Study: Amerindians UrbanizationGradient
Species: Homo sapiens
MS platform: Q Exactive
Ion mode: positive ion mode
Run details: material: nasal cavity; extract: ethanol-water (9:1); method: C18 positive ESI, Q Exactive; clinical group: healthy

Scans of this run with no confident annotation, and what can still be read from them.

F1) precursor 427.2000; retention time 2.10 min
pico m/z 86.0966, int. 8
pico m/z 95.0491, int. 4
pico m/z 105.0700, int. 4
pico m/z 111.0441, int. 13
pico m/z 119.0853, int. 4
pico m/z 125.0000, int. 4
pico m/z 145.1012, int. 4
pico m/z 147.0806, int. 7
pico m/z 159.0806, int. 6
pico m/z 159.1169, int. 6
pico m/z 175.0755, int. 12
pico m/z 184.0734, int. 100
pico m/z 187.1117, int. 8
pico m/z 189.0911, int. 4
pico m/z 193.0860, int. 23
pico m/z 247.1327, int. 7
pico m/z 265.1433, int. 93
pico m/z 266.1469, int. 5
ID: Probably not a sample metabolite as such: calcium adduct ion, CaC18H33N3O6+. (p = 0.51)

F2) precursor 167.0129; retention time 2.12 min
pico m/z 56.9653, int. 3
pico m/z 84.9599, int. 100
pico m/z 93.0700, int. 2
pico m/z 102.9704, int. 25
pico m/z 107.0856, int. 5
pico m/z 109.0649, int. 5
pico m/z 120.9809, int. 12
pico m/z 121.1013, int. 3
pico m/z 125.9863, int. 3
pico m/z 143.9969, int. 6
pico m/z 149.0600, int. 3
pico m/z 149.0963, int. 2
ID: Reads as inorganic or metal-containing ion. (p = 0.80)

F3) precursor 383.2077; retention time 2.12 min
pico m/z 93.0701, int. 1 (C7H9+)
pico m/z 95.0495, int. 1 (C6H7O+)
pico m/z 99.0443, int. 1 (C5H7O2+)
pico m/z 101.0598, int. 1 (C5H9O2+)
pico m/z 125.0965, int. 1
pico m/z 137.0600, int. 2 (C8H9O2+)
pico m/z 140.0685, int. 1
pico m/z 161.0596, int. 1 (C10H9O2+)
pico m/z 221.0257, int. 1
pico m/z 234.9896, int. 3
pico m/z 237.0209, int. 1
pico m/z 239.0366, int. 1
pico m/z 325.1633, int. 1
pico m/z 353.1973, int. 1 (C19H29O6+ loss of CH2O)
pico m/z 365.1532, int. 1
pico m/z 365.1946, int. 10 (C20H29O6+ loss of H2O)
pico m/z 366.2005, int. 1
pico m/z 383.2061, int. 100 (C20H31O7+ precursor)
ID: Best ion formula, uncertain: C20H31O7+. A better scan would help confirm this. (p = 0.61)

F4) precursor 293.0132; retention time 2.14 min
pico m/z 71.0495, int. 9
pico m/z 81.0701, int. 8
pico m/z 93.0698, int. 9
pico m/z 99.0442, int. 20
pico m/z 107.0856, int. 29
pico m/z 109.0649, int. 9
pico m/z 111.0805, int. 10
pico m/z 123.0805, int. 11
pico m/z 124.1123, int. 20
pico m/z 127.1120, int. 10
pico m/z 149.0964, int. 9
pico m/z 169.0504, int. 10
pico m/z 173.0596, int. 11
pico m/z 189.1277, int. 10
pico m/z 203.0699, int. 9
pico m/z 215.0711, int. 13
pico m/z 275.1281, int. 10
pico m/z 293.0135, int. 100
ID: The ion is C9H10N4NaO2S2+. This ion alone may not settle the call.

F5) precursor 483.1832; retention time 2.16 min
pico m/z 87.0440, int. 2 (C4H7O2+)
pico m/z 137.0597, int. 8 (C8H9O2+)
pico m/z 138.0631, int. 4
pico m/z 266.0898, int. 1
pico m/z 297.1103, int. 1
pico m/z 298.1143, int. 1
pico m/z 316.1257, int. 1
pico m/z 483.1837, int. 100 (C21H32NaO11+ precursor)
ID: Ion C21H32NaO11+, likely [M+Na]+ of C21H32O11; structure open. A better scan would help confirm this. (p = 0.91)

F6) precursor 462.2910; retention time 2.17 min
pico m/z 59.0497, int. 3
pico m/z 69.0338, int. 3
pico m/z 73.0288, int. 4 (C3H5O2+)
pico m/z 73.0651, int. 4
pico m/z 87.0442, int. 100 (C4H7O2+)
pico m/z 89.0598, int. 27 (C4H9O2+)
pico m/z 95.0491, int. 5 (C6H7O+)
pico m/z 101.0599, int. 4 (C5H9O2+)
pico m/z 103.0390, int. 5 (C4H7O3+)
pico m/z 113.0597, int. 14 (C6H9O2+)
pico m/z 131.0704, int. 15 (C6H11O3+)
pico m/z 133.0860, int. 14 (C6H13O3+)
pico m/z 157.0862, int. 3
pico m/z 175.0966, int. 5 (C8H15O4+)
pico m/z 177.1125, int. 4 (C8H17O4+)
pico m/z 201.1122, int. 3
pico m/z 219.1228, int. 5 (C10H19O5+)
pico m/z 395.2285, int. 3
ID: Ion C19H44NO11+, likely [M+NH4]+ of C19H40O11; structure open. Class: Organooxygen compounds. (p = 0.75).
Structure candidates for C19H40O11 [M+NH4]+, most likely first: COC(O)COCCOCCOCCOCCOCCOCCOCCOCCO (0.18) | OCCOCCOCCOCCOCCOCCOCCOCCOCCOCO (0.05) | something else (0.77)

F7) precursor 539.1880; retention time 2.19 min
pico m/z 85.0282, int. 1
pico m/z 87.0443, int. 3 (C4H7O2+)
pico m/z 89.0599, int. 2 (C4H9O2+)
pico m/z 151.0396, int. 1
pico m/z 156.0118, int. 2
pico m/z 163.0772, int. 1
pico m/z 175.0367, int. 43 (C8H8NaO3+)
pico m/z 195.1001, int. 2 (C9H16NaO3+)
pico m/z 224.8873, int. 1
pico m/z 267.1577, int. 13 (C13H24NaO4+)
pico m/z 268.1594, int. 6
pico m/z 281.1374, int. 2
pico m/z 295.1184, int. 2 (C15H19O6+)
pico m/z 295.1513, int. 5 (C14H24NaO5+)
pico m/z 479.2520, int. 2
pico m/z 504.2402, int. 1
pico m/z 539.1889, int. 100 (C27H32NaO10+ precursor)
ID: [M+Na]+ of C27H32O10; a weak lead is COc1cc(C(O)C(CO)Oc2ccc(C(O)C(CO)c3ccc(O)c(OC)c3)cc2OC)ccc1O or something close to it. Class: Dibenzylbutane lignans. This ion alone may not settle the call. (p = 0.52)

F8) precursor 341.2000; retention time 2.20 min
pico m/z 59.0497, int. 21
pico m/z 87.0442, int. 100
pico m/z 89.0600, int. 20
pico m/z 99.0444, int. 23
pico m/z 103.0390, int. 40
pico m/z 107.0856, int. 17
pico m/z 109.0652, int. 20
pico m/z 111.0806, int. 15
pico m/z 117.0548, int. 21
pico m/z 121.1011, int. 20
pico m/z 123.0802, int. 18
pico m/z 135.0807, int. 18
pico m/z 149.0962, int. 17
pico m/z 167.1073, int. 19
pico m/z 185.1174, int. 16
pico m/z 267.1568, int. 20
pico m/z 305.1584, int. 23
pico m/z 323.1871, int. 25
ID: Fragments with one fitting formula: 167.1073 C10H15O2+, 149.0962 C10H13O+, 135.0807 C9H11O+, 117.0548 C5H9O3+, 111.0806 C7H11O+, 109.0652 C7H9O+, 107.0856 C8H11+, 103.0390 C4H7O3+, 99.0444 C5H7O2+, 89.0600 C4H9O2+, 87.0442 C4H7O2+, 59.0497 C3H7O+. Possible markers: 89.0600 (polyethylene glycol unit).

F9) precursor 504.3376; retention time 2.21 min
pico m/z 87.0442, int. 7 (C4H7O2+)
pico m/z 89.0599, int. 100 (C4H9O2+)
pico m/z 107.0704, int. 2
pico m/z 131.0706, int. 3
pico m/z 133.0861, int. 75 (C6H13O3+)
pico m/z 177.1123, int. 25 (C8H17O4+)
pico m/z 221.1387, int. 4 (C10H21O5+)
pico m/z 415.2553, int. 2
pico m/z 447.3470, int. 2
pico m/z 459.2805, int. 14 (C20H43O11+ loss of C2H7N)
pico m/z 492.4041, int. 2
pico m/z 504.3386, int. 7 (C22H50NO11+ precursor)
ID: Tentatively CCOCCOCCOCCOCCOCCOCCOCCOCCOCCOCCO (C22H46O11, [M+NH4]+). Class: Organooxygen compounds. (p = 0.64).
Structure candidates for C22H46O11 [M+NH4]+, most likely first: CCOCCOCCOCCOCCOCCOCCOCCOCCOCCOCCO (0.64) | OCCOCCOCCOCCOCCCCOCCOCCOCCOCCOCCO (0.03) | something else (0.33)

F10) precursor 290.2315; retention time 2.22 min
pico m/z 71.0495, int. 15 (C4H7O+)
pico m/z 99.0443, int. 22 (C5H7O2+ loss of C10H25NO2)
pico m/z 102.0914, int. 22
pico m/z 109.1013, int. 20 (C8H13+ loss of C7H19NO4)
pico m/z 111.0805, int. 23 (C7H11O+ loss of C8H21NO3)
pico m/z 123.0806, int. 29 (C8H11O+ loss of C7H21NO3)
pico m/z 123.1169, int. 26 (C9H15+ loss of C6H17NO4)
pico m/z 127.0758, int. 17 (C7H11O2+ loss of C8H21NO2)
pico m/z 127.1118, int. 23 (C8H15O+ loss of C7H17NO3)
pico m/z 149.0960, int. 14 (C10H13O+ loss of C5H19NO3)
pico m/z 151.1118, int. 20 (C10H15O+ loss of C5H17NO3)
pico m/z 191.1430, int. 22 (C13H19O+ loss of C2H13NO3)
pico m/z 195.1016, int. 35
pico m/z 202.1071, int. 26
pico m/z 209.1538, int. 100 (C13H21O2+ loss of C2H11NO2)
pico m/z 227.1643, int. 30 (C13H23O3+ loss of C2H9NO)
pico m/z 237.1125, int. 57
pico m/z 255.1224, int. 36
ID: Best ion formula, uncertain: C15H32NO4+. (p = 0.61)

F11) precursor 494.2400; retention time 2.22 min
pico m/z 85.0285, int. 36 (C4H5O2+)
pico m/z 87.0441, int. 5 (C4H7O2+)
pico m/z 97.0287, int. 5 (C5H5O2+)
pico m/z 107.0495, int. 19 (C7H7O+)
pico m/z 127.0390, int. 4 (C6H7O3+)
pico m/z 131.0493, int. 18 (C9H7O+)
pico m/z 133.0650, int. 51 (C9H9O+)
pico m/z 145.0496, int. 10 (C6H9O4+)
pico m/z 159.0809, int. 5 (C11H11O+)
pico m/z 177.0911, int. 17 (C11H13O2+)
pico m/z 211.0769, int. 18
pico m/z 225.0916, int. 11 (C15H13O2+)
pico m/z 237.0912, int. 18 (C16H13O2+)
pico m/z 251.1272, int. 4
pico m/z 267.1568, int. 50
pico m/z 279.1377, int. 100
pico m/z 297.1476, int. 67 (C19H21O3+ loss of C6H15NO6)
pico m/z 437.2345, int. 12
ID: Ion C25H36NO9+, likely [M+NH4]+ of C25H32O9; structure open. (p = 0.84)

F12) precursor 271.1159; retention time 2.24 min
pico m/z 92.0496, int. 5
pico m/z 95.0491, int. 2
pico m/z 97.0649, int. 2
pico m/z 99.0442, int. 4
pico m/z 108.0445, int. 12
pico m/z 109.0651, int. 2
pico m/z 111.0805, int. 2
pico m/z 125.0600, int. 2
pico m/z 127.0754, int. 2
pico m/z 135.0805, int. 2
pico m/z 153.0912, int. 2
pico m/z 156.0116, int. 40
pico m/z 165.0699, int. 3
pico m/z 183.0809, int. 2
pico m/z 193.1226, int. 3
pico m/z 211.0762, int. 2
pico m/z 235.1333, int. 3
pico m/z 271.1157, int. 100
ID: The ion is C11H20NaO6+. This ion alone may not settle the call.

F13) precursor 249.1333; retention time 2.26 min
pico m/z 55.0548, int. 16 (C4H7+ loss of C7H14O6)
pico m/z 69.0703, int. 12 (C5H9+ loss of C6H12O6)
pico m/z 83.0857, int. 100 (C6H11+ loss of C5H10O6)
pico m/z 111.0805, int. 58 (C7H11O+ loss of C4H10O5)
pico m/z 129.0699, int. 12 (C10H9+ loss of CH12O6)
pico m/z 129.0909, int. 13 (C7H13O2+ loss of C4H8O4)
pico m/z 131.0855, int. 26 (C10H11+ loss of CH10O6)
pico m/z 139.0754, int. 10 (C8H11O2+ loss of C3H10O4)
pico m/z 157.0860, int. 29 (C8H13O3+ loss of C3H8O3)
pico m/z 159.0806, int. 40 (C11H11O+ loss of H10O5)
pico m/z 161.0962, int. 14
pico m/z 175.0966, int. 81 (C8H15O4+ loss of C3H6O2)
pico m/z 187.0755, int. 32
pico m/z 189.0912, int. 18
pico m/z 204.0783, int. 17
pico m/z 213.1122, int. 79 (C11H17O4+ loss of 2 H2O)
pico m/z 231.1013, int. 12
pico m/z 231.1227, int. 38 (C11H19O5+ loss of H2O)
ID: A weak lead: MG 8:1;O2, C11H20O6, [M+H]+. (p = 0.56)

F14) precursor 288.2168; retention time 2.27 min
pico m/z 59.0496, int. 28 (C3H7O+)
pico m/z 99.0442, int. 61 (C5H7O2+ loss of C10H23NO2)
pico m/z 107.0491, int. 30 (C7H7O+ loss of C8H23NO3)
pico m/z 107.0858, int. 33 (C8H11+ loss of C7H19NO4)
pico m/z 135.0804, int. 27 (C9H11O+ loss of C6H19NO3)
pico m/z 149.0962, int. 38 (C10H13O+ loss of C5H17NO3)
pico m/z 163.0756, int. 44
pico m/z 167.0703, int. 91
pico m/z 167.1071, int. 28
pico m/z 189.1277, int. 26 (C13H17O+ loss of C2H13NO3)
pico m/z 195.1017, int. 56
pico m/z 207.1382, int. 100 (C13H19O2+ loss of C2H11NO2)
pico m/z 213.1128, int. 37
pico m/z 219.0802, int. 32
pico m/z 225.1484, int. 32 (C13H21O3+ loss of C2H9NO)
pico m/z 235.1328, int. 31
pico m/z 242.0095, int. 24
pico m/z 253.1436, int. 30
ID: Ion C15H30NO4+, likely [M+NH4]+ of C15H26O4; structure open. A better scan would help confirm this. (p = 0.75)

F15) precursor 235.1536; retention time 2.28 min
pico m/z 55.0185, int. 2
pico m/z 55.0548, int. 34 (C4H7+ loss of C7H16O5)
pico m/z 57.0340, int. 4 (C3H5O+ loss of C8H18O4)
pico m/z 67.0546, int. 9 (C5H7+ loss of C6H16O5)
pico m/z 69.0339, int. 8 (C4H5O+ loss of C7H18O4)
pico m/z 69.0703, int. 8 (C5H9+ loss of C6H14O5)
pico m/z 79.0545, int. 19 (C6H7+ loss of C5H16O5)
pico m/z 81.0701, int. 12 (C6H9+ loss of C5H14O5)
pico m/z 83.0494, int. 3
pico m/z 83.0857, int. 30 (C6H11+ loss of C5H12O5)
pico m/z 95.0856, int. 3
pico m/z 97.1013, int. 97 (C7H13+ loss of C4H10O5)
pico m/z 97.9916, int. 2
pico m/z 107.0856, int. 32 (C8H11+ loss of C3H12O5)
pico m/z 125.0962, int. 100
pico m/z 143.1068, int. 27 (C8H15O2+ loss of C3H8O3)
pico m/z 217.1438, int. 48 (C11H21O4+ loss of H2O)
pico m/z 231.0543, int. 4
ID: A weak lead: MG 8:0;O, C11H22O5, [M+H]+. (p = 0.77)

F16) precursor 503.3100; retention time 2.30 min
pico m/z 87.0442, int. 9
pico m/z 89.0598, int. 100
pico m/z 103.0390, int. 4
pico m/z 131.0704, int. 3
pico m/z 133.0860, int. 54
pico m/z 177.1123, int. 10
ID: Formula candidates: C28H43N2O6+ (score 0.09, explains 90%). Fragments with one fitting formula: 133.0860 C6H13O3+, 89.0598 C4H9O2+, 87.0442 C4H7O2+. Possible markers: 133.0860 (polyethylene glycol unit), 89.0598 (polyethylene glycol unit).

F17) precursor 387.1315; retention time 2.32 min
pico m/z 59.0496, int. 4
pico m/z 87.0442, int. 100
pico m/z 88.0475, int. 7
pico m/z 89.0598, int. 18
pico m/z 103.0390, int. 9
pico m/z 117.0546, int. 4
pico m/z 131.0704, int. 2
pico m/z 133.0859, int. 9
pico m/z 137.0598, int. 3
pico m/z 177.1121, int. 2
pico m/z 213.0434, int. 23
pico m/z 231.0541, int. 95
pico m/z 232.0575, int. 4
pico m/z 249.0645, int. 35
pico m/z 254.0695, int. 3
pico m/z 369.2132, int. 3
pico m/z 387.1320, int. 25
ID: Formula candidates: C21H20N2NaO4+ (score 0.08, explains 91%). Fragments with one fitting formula: 133.0859 C6H13O3+, 103.0390 C4H7O3+, 89.0598 C4H9O2+, 87.0442 C4H7O2+. Possible markers: 89.0598 (polyethylene glycol unit).

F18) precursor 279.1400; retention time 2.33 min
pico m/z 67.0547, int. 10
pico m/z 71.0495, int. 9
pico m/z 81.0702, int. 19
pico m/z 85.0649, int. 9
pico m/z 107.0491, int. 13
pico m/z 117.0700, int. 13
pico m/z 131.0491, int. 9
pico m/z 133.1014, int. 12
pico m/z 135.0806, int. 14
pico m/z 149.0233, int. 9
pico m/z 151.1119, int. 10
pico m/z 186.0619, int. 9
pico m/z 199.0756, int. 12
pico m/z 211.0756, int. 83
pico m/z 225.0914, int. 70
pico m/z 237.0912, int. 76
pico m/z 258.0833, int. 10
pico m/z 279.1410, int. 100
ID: Fragments with one fitting formula: 151.1119 C10H15O+, 135.0806 C9H11O+, 133.1014 C10H13+, 117.0700 C9H9+, 107.0491 C7H7O+, 85.0649 C5H9O+, 81.0702 C6H9+, 71.0495 C4H7O+, 67.0547 C5H7+.

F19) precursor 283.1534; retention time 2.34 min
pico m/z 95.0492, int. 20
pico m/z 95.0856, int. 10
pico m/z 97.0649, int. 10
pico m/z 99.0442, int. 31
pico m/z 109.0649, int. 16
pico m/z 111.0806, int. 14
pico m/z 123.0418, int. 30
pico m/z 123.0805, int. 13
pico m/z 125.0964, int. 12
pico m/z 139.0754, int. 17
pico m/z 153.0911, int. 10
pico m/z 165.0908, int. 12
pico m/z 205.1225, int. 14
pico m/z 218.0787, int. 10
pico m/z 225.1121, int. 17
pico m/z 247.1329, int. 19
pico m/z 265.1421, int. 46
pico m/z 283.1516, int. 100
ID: Precursor loses H2O to 265.1421, 2 H2O to 247.1329. Fragments with one fitting formula: 123.0805 C8H11O+, 111.0806 C7H11O+, 109.0649 C7H9O+, 99.0442 C5H7O2+, 97.0649 C6H9O+, 95.0856 C7H11+, 95.0492 C6H7O+.

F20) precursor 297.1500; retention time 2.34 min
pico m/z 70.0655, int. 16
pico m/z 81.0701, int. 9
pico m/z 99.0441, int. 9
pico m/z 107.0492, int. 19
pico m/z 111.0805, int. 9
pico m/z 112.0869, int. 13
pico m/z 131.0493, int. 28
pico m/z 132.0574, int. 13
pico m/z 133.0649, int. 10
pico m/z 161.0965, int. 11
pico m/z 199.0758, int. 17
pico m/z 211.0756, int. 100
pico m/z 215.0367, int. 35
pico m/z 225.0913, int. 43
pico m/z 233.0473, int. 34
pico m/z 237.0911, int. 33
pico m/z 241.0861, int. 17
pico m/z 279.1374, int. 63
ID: Fragments with one fitting formula: 112.0869 C5H10N3+, 111.0805 C7H11O+, 107.0492 C7H7O+, 99.0441 C5H7O2+, 81.0701 C6H9+, 70.0655 C4H8N+. Possible markers: 70.0655 (proline immonium).

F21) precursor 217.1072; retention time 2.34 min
pico m/z 55.0548, int. 13 (C4H7+ loss of C6H10O5)
pico m/z 67.0546, int. 4
pico m/z 83.0494, int. 15 (C5H7O+ loss of C5H10O4)
pico m/z 83.0858, int. 5 (C6H11+ loss of C4H6O5)
pico m/z 89.0598, int. 14 (C4H9O2+ loss of C6H8O3)
pico m/z 95.0856, int. 5 (C7H11+ loss of C3H6O5)
pico m/z 97.1013, int. 8 (C7H13+ loss of C3H4O5)
pico m/z 101.0598, int. 17 (C5H9O2+ loss of C5H8O3)
pico m/z 107.0855, int. 3
pico m/z 111.0442, int. 64 (C6H7O2+ loss of C4H10O3)
pico m/z 125.0962, int. 4
pico m/z 127.0754, int. 5 (C7H11O2+ loss of C3H6O3)
pico m/z 129.0547, int. 22 (C6H9O3+ loss of C4H8O2)
pico m/z 139.1119, int. 3
pico m/z 155.0704, int. 100 (C8H11O3+ loss of C2H6O2)
pico m/z 173.0811, int. 92 (C8H13O4+ loss of C2H4O)
pico m/z 199.0964, int. 10 (C10H15O4+ loss of H2O)
pico m/z 217.1073, int. 70 (C10H17O5+ precursor)
ID: Tentatively Lactone G (AA-DEG), O=C1CCCCC(=O)OCCOCCO1 (C10H16O5, [M+H]+). (p = 0.61).
Structure candidates for C10H16O5 [M+H]+, most likely first: Lactone G (AA-DEG), O=C1CCCCC(=O)OCCOCCO1 (0.61) | something else (0.39)

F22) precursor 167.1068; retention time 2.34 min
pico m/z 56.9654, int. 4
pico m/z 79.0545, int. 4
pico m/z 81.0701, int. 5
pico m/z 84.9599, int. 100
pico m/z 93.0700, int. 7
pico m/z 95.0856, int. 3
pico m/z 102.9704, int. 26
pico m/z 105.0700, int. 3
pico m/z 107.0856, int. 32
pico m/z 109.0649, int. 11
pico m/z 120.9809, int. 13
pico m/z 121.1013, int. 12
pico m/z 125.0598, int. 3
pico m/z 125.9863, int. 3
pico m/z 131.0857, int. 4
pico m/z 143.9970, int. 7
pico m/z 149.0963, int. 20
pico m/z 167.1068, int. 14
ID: Ion C10H15O2+, likely [M+H]+ of C10H14O2; structure open. Much of the strong signal is not assigned to this ion.

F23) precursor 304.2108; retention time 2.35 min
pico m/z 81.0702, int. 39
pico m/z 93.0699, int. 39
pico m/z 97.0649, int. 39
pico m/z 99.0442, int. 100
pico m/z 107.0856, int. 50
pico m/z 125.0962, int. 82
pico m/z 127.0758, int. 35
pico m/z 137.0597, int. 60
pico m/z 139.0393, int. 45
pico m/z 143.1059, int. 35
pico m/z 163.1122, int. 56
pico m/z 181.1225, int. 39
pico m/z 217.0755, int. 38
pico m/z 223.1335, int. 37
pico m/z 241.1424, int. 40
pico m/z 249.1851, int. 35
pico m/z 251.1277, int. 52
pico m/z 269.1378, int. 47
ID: Fragments with one fitting formula: 127.0758 C7H11O2+, 107.0856 C8H11+, 99.0442 C5H7O2+, 97.0649 C6H9O+, 93.0699 C7H9+, 81.0702 C6H9+.

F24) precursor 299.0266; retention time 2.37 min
pico m/z 71.0495, int. 10 (C4H7O+)
pico m/z 93.0336, int. 14 (C6H5O+)
pico m/z 95.0493, int. 9 (C6H7O+)
pico m/z 99.0442, int. 42 (C5H7O2+ loss of C5H4N4OS2)
pico m/z 109.0647, int. 8 (C7H9O+ loss of C3H2N4O2S2)
pico m/z 109.1013, int. 12
pico m/z 116.0278, int. 20 (C3H6N3S+ loss of C7H5NO3S)
pico m/z 120.0445, int. 21 (C7H6NO+ loss of C3H5N3O2S2)
pico m/z 127.1120, int. 16
pico m/z 136.0395, int. 24 (C7H6NO2+ loss of C3H5N3OS2)
pico m/z 138.0549, int. 10 (C7H8NO2+ loss of C3H3N3OS2)
pico m/z 148.0506, int. 27 (C7H6N3O+ loss of C3H5NO2S2)
pico m/z 155.1072, int. 9
pico m/z 184.0065, int. 100 (C7H6NO3S+ loss of C3H5N3S)
pico m/z 195.1016, int. 11
pico m/z 263.1278, int. 9
pico m/z 281.1377, int. 14
pico m/z 299.0265, int. 42 (C10H11N4O3S2+ precursor)
ID: Ion C10H11N4O3S2+, likely [M+H]+ of C10H10N4O3S2; structure open. Class: Benzene and substituted derivatives. (p = 0.88).
Structure candidates for C10H10N4O3S2 [M+H]+, most likely first: Cc1nnc(NS(=O)(=O)c2ccc(NC=O)cc2)s1 (in silico) (0.15) | something else (0.85)

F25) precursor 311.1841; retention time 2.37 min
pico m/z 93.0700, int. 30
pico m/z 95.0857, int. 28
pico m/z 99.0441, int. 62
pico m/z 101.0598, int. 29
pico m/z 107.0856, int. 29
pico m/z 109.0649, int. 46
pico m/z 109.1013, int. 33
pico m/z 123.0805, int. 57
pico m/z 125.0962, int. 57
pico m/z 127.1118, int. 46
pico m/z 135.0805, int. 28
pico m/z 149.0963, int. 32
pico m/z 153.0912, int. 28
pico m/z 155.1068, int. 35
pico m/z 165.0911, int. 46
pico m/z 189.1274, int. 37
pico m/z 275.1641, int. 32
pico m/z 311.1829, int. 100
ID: Formula candidates: C17H27O5+ (score 0.83, explains 100%). If C17H27O5+: assigned ions: 275.1641 C17H23O3+, 189.1274 C13H17O+, 165.0911 C10H13O2+, 155.1068 C9H15O2+, 153.0912 C9H13O2+, 149.0963 C10H13O+, 135.0805 C9H11O+, 127.1118 C8H15O+, 123.0805 C8H11O+, 109.1013 C8H13+, 109.0649 C7H9O+, 107.0856 C8H11+, 101.0598 C5H9O2+, 99.0441 C5H7O2+, 95.0857 C7H11+, 93.0700 C7H9+. Precursor loses 2 H2O to 275.1641.
